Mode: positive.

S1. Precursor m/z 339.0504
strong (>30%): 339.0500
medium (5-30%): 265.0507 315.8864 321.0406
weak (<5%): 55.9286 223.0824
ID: Composition C18H11O7+; not identified further. Retention time: 2.4 min.

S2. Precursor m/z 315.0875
strong (>30%): 315.0860 [C17H15O6+ precursor]
medium (5-30%): 149.0605 [C9H9O2+ (loss of C8H6O4)] 300.0639 [C16H12O6+•]
weak (<5%): 60.9414 65.0233 [CH5O3+] 105.0636 129.0689 129.0814 232.9290
ID: Likely formula C17H14O6 ([M+H]+, ion C17H15O6+). Class: Flavonoids. Retention time: 3.9 min.
Candidates for C17H14O6 [M+H]+, with the chance of each: 6% Pilloin, COc1cc(O)c2c(=O)cc(-c3ccc(OC)c(O)c3)oc2c1; 5% Ermanin, COc1ccc(-c2oc3cc(O)cc(O)c3c(=O)c2OC)cc1; 3% COc1cc(-c2cc(=O)c3c(O)c(OC)ccc3o2)ccc1O; 86% something else

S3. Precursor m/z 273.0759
strong (>30%): 189.0552 [C11H9O3+ (loss of C4H4O2)] 217.0865 [C13H13O3+ (loss of C2O2)] 232.9271 273.0755 [C15H13O5+ precursor]
medium (5-30%): 84.9599 121.1495 137.0234 [C7H5O3+ (loss of C8H8O2)] 142.0240 146.0900 163.0397 [C9H7O3+ (loss of C6H6O2)] 202.9368 203.0705 [C12H11O3+ (loss of C3H2O2)] 204.9338 208.9547 215.0706 [C13H11O3+ (loss of C2H2O2)] 227.0706 [C14H11O3+ (loss of CH2O2)] 245.0815 [C14H13O4+ (loss of CO)] 250.9399
ID: Likely formula C15H12O5 ([M+H]+, ion C15H13O5+). Retention time: 3.3 min.
Candidates for C15H12O5 [M+H]+, with the chance of each: 7% butein, O=C(C=Cc1ccc(O)c(O)c1)c1ccc(O)cc1O; 6% 7-methoxy-8-(3-methyl-5-oxo-2H-furan-4-yl)chromen-2-one, COc1ccc2ccc(=O)oc2c1C1=C(C)COC1=O; 87% something else

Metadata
Mass spectrometer: Q-Exactive plus
Run type: standard
Method: MS1 resolution 17K, TOP4
Material: NIH standard mixture
Dose: concentration level 3
Study: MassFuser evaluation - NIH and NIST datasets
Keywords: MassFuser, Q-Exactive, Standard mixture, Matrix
